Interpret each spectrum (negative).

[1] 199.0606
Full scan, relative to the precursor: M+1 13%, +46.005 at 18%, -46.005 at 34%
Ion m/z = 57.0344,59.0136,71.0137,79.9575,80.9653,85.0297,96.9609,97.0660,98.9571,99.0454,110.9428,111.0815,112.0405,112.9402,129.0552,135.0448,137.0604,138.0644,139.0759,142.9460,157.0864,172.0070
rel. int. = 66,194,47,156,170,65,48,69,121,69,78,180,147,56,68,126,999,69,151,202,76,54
ion = C3H5O-,C2H3O2-,C3H3O2-,-,-,C4H5O2-,-,C6H9O-,-,C5H7O2-,-,C7H11O-,-,-,C6H9O3-,C8H7O2-,C8H9O2-,-,-,-,-,-
ID: Tentative composition C9H11O5-. Confidence 0.84. Retention 263 s. CE 40.

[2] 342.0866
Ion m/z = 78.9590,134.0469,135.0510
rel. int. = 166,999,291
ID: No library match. Formula: undetermined. Retention 269 s. CE 40.

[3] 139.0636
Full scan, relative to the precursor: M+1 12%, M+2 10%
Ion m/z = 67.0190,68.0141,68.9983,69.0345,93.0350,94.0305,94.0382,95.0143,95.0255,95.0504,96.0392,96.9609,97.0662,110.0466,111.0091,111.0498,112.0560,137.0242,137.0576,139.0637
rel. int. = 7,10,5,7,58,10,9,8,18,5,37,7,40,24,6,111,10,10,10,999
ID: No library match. Formula: undetermined. Retention 268 s. CE 40.

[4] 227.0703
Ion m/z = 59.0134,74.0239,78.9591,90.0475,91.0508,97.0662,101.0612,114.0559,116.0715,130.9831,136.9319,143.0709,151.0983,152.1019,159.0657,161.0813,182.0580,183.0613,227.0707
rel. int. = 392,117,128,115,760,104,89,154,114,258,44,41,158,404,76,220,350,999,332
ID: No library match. Formula: undetermined. The spectrum may be mixed. Retention 265 s. CE 40.

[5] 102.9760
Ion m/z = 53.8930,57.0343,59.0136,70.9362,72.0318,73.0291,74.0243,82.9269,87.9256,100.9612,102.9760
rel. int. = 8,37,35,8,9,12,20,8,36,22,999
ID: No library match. Formula: undetermined. The spectrum may be mixed. Retention 264 s. CE 40.

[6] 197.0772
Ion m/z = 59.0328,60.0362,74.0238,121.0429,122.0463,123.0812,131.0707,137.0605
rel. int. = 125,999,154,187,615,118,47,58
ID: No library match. Formula: undetermined. Neutral losses: C2H5NO2 to 122.0463. Retention 267 s. CE 40.

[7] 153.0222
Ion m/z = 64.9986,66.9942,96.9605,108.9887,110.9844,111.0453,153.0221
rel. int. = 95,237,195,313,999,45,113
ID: Tentative composition C4H9O4S-. Much of the strong signal is not assigned to this ion. The spectrum may be mixed. Retention 270 s. CE 40.

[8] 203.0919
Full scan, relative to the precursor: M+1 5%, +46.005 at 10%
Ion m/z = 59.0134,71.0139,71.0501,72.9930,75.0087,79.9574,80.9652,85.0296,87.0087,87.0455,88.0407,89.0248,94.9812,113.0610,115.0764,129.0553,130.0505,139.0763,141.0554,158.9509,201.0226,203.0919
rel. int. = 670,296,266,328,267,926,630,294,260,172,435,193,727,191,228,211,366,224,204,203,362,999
ion = C2H3O2-,C3H3O2-,C4H7O-,C2HO3-,C2H3O3-,-,-,C4H5O2-,C3H3O3-,C4H7O2-,-,C3H5O3-,-,C6H9O2-,C6H11O2-,C6H9O3-,-,C8H11O2-,C7H9O3-,-,-,precursor
ID: Tentative composition C9H15O5-. Confidence 0.88. Retention 267 s. CE 40.

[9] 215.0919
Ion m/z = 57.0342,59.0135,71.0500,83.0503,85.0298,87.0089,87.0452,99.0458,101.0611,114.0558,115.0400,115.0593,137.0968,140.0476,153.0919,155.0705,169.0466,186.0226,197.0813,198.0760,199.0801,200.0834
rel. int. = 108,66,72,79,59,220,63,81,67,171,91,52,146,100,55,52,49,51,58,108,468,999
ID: Tentative composition C10H15O5-. Much of the strong signal is not assigned to this ion. The spectrum may be mixed. Retention 265 s. CE 40.

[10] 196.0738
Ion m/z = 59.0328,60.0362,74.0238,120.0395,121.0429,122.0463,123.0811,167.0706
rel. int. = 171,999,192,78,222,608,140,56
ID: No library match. Formula: undetermined. Neutral losses: C2H5NO2 to 121.0429. Retention 267 s. CE 40.

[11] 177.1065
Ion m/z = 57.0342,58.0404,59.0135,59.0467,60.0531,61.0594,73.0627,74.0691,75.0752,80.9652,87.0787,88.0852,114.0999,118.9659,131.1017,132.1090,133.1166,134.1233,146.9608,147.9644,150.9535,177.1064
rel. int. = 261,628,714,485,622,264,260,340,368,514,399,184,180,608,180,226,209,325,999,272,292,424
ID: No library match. Formula: undetermined. Neutral losses: CO2 to 133.1166, CH2O2 to 131.1017. Retention 266 s. CE 40.

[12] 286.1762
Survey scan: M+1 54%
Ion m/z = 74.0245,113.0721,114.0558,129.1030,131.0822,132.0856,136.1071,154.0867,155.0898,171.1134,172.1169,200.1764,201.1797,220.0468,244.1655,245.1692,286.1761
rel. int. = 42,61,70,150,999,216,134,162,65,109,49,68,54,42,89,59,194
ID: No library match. Formula: undetermined. Retention 265 s. CE 40.

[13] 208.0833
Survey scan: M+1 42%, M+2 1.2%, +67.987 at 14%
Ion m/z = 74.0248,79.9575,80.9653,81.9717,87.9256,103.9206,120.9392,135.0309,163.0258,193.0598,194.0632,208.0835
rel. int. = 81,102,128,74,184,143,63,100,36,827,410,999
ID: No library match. Formula: undetermined. Retention 266 s. CE 40.

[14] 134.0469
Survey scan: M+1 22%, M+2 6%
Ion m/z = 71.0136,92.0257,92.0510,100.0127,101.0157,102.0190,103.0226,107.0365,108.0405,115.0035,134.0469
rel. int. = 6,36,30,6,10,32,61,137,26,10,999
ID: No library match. Formula: undetermined. Neutral losses: HCN to 107.0365. Retention 268 s. CE 40.

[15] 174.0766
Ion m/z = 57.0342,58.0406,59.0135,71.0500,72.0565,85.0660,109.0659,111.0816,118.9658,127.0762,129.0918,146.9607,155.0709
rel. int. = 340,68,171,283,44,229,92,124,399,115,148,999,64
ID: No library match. Formula: undetermined. The spectrum may be mixed. Retention 264 s. CE 40.

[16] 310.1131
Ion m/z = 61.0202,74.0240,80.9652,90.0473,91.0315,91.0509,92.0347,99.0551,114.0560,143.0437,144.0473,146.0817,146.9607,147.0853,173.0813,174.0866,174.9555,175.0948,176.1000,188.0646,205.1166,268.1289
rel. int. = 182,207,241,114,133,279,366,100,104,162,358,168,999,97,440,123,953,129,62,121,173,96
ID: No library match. Formula: undetermined. Retention 264 s. CE 40.

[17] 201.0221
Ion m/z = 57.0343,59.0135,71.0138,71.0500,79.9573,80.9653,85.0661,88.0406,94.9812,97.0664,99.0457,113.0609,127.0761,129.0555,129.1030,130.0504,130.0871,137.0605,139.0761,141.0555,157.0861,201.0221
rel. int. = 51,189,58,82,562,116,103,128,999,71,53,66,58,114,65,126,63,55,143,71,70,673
ion = C3H5O-,C2H3O2-,C3H3O2-,C4H7O-,-,HO3S-,C5H9O-,-,CH3O3S-,C6H9O-,C5H7O2-,C6H9O2-,-,C6H9O3-,-,-,-,C8H9O2-,-,C7H9O3-,-,precursor
ID: Tentative composition C8H9O4S-. Confidence 0.60. The spectrum may be mixed. Retention 267 s. CE 40.

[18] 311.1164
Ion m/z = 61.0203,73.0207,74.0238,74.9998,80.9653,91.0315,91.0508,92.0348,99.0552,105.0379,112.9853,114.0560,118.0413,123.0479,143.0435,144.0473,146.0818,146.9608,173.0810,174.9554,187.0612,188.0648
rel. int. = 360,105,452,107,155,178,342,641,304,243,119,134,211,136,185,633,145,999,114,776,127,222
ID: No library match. Formula: undetermined. Retention 264 s. CE 40.

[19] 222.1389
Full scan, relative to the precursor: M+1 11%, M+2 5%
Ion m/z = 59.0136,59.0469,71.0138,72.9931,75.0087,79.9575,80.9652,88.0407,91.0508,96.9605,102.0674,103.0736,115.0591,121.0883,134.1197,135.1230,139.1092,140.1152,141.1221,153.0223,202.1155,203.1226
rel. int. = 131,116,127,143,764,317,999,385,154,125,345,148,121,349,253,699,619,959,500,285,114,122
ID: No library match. Formula: undetermined. Retention 269 s. CE 40.

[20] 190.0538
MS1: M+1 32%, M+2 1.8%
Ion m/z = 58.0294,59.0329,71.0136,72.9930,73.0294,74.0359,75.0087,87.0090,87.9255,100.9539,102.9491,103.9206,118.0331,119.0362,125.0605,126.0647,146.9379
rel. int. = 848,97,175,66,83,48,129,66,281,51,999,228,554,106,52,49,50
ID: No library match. Formula: undetermined. Retention 267 s. CE 40.

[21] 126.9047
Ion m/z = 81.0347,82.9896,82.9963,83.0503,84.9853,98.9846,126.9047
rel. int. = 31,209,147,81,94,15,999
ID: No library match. Formula: undetermined. Retention 270 s. CE 40.

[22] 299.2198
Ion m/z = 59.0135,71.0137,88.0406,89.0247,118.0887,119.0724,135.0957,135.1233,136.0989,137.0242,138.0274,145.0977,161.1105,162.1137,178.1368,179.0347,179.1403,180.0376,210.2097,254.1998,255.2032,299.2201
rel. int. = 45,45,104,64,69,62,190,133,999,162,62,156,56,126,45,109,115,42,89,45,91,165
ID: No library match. Formula: undetermined. The spectrum may be mixed. Retention 265 s. CE 40.

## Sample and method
Species: Caenorhabditis elegans
Treatment: heat shock
Method: negative mode
Fraction: 4.5-5 min
Run details: fractionation: fraction 4.5-5 min
Project: Heatshock response of C. elegans using IROA (II)
